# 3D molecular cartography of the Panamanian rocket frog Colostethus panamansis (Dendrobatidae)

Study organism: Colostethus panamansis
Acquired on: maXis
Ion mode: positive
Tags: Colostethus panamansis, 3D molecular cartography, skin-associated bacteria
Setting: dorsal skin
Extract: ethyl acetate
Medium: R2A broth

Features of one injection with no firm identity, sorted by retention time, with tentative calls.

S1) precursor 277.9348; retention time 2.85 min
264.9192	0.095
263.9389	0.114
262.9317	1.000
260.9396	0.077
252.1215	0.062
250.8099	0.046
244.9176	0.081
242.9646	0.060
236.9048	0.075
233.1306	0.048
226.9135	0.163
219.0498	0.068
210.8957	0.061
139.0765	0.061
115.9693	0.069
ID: Reads as inorganic or metal-containing ion. A better scan would help confirm this.

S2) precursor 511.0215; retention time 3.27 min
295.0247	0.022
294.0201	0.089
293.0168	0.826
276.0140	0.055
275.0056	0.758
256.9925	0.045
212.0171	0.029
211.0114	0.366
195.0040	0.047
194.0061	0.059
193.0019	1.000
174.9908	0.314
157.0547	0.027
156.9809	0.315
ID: Tentative formulas, best first: C13H21O17P2+ (96% of fragment height). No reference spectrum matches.

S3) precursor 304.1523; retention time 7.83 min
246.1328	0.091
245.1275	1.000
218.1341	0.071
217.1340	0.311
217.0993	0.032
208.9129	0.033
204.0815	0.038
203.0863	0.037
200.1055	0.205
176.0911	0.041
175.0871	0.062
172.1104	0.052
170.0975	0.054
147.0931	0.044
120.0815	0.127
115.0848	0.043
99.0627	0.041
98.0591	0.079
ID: Formula: undetermined. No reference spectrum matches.

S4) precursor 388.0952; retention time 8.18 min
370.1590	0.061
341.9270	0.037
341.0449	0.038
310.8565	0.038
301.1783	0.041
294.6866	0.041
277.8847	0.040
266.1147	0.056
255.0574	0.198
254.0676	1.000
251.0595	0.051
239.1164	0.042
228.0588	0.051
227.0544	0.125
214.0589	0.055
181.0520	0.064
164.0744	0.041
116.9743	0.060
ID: Tentative formulas, best first: C18H18N3O5S+ (74% of fragment height). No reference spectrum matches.

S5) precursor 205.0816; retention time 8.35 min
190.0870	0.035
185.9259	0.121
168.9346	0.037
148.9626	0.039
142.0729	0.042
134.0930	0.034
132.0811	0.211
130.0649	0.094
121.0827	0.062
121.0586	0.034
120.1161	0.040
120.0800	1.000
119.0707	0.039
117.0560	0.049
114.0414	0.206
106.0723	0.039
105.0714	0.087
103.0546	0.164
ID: Tentative formulas, best first: C11H13N2S+ (46% of fragment height). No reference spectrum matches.

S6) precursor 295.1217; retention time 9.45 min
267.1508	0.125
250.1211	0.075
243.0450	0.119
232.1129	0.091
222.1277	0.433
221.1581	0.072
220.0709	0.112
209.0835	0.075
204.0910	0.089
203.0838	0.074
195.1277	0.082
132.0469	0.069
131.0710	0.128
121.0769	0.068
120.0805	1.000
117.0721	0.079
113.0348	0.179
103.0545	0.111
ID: Tentative formulas, best first: C14H20N2O3P+ (78% of fragment height). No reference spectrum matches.

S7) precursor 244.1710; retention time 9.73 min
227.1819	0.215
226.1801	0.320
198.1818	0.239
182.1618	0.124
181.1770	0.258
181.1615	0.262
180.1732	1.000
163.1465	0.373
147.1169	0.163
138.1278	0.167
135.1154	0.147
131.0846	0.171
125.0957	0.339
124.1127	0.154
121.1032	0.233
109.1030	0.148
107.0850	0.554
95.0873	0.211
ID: Tentative formulas, best first: C16H22NO+ (66% of fragment height). Top candidate: [M+H]+ of C16H21NO. Under C16H22NO+: peaks explained: 163.1465 C12H19+, 147.1169 C11H15+, 138.1278 C9H16N+, 135.1154 C10H15+, 131.0846 C10H11+, 125.0957 C8H13O+, 124.1127 C8H14N+, 109.1030 C8H13+, 107.0850 C8H11+, 95.0873 C7H11+. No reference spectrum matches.

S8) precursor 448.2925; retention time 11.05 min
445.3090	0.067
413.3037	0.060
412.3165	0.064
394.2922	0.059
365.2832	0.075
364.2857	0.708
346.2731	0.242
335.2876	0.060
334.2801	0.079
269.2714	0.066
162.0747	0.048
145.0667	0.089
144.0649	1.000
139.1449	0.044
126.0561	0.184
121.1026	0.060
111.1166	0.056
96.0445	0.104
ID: Fragments with one fitting formula: 121.1026 C9H13+, 111.1166 C8H15+. Formula: undetermined. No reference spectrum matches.

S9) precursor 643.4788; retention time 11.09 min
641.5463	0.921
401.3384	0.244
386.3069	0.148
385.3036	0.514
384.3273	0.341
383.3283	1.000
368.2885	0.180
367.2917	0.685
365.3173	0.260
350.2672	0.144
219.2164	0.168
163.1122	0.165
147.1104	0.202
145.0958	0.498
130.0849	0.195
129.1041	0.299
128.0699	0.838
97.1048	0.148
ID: Fragments with one fitting formula: 145.0958 C6H13N2O2+, 129.1041 C6H13N2O+. Formula: undetermined. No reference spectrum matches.

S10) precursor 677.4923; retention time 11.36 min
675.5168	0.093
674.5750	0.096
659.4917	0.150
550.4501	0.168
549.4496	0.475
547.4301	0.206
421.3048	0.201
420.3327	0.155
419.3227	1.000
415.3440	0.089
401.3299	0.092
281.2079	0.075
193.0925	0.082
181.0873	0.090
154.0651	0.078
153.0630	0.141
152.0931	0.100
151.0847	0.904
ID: Formula: undetermined. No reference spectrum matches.

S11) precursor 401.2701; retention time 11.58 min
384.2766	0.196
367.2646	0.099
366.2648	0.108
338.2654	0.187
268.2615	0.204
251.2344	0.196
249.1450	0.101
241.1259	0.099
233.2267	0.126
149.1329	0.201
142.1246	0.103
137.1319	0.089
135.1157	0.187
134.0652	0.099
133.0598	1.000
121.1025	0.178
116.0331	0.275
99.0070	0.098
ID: Fragments with one fitting formula: 121.1025 C9H13+, 116.0331 C4H6NO3+. Formula: undetermined. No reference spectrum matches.

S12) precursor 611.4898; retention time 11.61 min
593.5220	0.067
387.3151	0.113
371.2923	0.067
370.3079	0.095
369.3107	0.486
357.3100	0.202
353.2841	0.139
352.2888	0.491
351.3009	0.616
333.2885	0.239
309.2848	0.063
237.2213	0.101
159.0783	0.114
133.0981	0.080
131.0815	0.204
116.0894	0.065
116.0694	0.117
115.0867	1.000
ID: Fragments with one fitting formula: 116.0694 C5H10NO2+, 115.0867 C5H11N2O+. Formula: undetermined. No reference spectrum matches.

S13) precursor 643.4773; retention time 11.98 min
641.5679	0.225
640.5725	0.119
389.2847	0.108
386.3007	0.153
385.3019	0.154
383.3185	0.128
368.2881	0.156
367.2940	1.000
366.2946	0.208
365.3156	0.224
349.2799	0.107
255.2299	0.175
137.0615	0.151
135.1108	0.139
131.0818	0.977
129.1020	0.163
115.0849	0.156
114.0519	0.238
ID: Fragments with one fitting formula: 115.0849 C5H11N2O+. Formula: undetermined. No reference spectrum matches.

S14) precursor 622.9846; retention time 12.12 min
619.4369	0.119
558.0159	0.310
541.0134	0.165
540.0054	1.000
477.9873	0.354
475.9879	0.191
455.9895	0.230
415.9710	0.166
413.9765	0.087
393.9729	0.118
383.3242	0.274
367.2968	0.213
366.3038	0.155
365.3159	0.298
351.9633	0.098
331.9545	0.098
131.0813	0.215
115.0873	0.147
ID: Fragments with one fitting formula: 115.0873 C5H11N2O+. Formula: undetermined. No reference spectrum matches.

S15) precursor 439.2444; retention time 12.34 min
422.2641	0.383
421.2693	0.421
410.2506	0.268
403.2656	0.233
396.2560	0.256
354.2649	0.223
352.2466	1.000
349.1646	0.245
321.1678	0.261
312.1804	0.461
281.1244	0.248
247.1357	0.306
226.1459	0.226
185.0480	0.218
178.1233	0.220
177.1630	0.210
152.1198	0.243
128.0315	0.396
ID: Mass differences fit HCl to 403.2656. Formula: undetermined. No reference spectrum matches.

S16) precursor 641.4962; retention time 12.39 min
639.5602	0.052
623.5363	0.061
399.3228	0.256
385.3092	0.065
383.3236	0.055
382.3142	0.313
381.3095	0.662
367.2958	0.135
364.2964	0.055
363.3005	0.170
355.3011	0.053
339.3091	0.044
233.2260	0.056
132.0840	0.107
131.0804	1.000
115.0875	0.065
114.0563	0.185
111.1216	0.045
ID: Fragments with one fitting formula: 115.0875 C5H11N2O+, 114.0563 C5H8NO2+. Formula: undetermined. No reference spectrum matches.

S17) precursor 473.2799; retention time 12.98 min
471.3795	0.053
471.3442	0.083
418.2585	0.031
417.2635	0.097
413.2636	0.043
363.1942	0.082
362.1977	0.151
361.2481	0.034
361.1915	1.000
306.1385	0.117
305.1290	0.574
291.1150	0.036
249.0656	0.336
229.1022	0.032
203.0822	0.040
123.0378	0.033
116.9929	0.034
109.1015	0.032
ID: Tentative formulas, best first: C30H37N2O3+ (86% of fragment height). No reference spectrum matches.

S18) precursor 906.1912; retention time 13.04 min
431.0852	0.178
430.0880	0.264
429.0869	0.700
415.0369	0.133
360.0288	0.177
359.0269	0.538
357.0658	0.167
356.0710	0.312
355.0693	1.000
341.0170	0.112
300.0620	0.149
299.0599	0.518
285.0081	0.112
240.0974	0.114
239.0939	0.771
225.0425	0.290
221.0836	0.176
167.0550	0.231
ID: Reads as siloxane background ion.

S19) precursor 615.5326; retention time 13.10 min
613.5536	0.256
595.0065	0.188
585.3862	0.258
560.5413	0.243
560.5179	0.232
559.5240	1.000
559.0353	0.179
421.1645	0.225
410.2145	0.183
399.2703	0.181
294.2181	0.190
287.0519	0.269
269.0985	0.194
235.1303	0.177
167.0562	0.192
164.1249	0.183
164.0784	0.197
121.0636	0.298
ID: Tentative formulas, best first: C35H71N2O6+ (57% of fragment height). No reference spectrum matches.

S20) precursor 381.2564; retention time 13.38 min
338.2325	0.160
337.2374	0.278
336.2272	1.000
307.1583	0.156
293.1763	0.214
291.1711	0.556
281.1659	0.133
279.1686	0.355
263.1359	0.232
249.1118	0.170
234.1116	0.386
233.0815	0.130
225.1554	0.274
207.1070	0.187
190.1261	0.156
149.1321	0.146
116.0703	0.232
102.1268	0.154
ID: Fragments with one fitting formula: 116.0703 C5H10NO2+, 102.1268 C6H16N+. Formula: undetermined. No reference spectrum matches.

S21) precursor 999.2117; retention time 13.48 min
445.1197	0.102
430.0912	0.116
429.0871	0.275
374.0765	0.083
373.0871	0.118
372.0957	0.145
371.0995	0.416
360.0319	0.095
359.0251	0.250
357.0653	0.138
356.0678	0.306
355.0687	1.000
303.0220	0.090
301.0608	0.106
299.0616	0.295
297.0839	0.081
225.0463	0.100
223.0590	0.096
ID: Reads as siloxane background ion.

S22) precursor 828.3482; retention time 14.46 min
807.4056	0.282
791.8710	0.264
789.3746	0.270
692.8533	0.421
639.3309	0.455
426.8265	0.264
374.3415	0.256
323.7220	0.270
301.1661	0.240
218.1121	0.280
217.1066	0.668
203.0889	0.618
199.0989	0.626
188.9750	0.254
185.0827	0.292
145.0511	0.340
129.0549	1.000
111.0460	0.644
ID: Fragments with one fitting formula: 111.0460 C6H7O2+. Formula: undetermined. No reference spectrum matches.

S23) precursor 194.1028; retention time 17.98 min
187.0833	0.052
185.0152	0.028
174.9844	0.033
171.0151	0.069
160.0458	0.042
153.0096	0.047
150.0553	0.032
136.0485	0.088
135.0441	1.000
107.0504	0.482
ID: Formula: undetermined. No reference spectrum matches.

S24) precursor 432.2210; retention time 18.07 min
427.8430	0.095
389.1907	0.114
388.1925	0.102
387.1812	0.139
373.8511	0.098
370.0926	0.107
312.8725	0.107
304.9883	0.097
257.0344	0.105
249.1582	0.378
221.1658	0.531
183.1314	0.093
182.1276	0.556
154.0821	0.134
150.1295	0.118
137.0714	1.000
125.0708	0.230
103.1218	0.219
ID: Fragments with one fitting formula: 150.1295 C10H16N+, 103.1218 C5H15N2+. Formula: undetermined. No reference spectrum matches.

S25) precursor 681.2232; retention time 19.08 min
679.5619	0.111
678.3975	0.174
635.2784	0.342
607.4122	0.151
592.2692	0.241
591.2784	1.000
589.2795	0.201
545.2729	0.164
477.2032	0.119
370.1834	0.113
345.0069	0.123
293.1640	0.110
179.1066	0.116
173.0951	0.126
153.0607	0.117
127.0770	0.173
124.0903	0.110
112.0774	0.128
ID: Fragments with one fitting formula: 127.0770 C7H11O2+, 112.0774 C6H10NO+. Formula: undetermined. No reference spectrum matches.
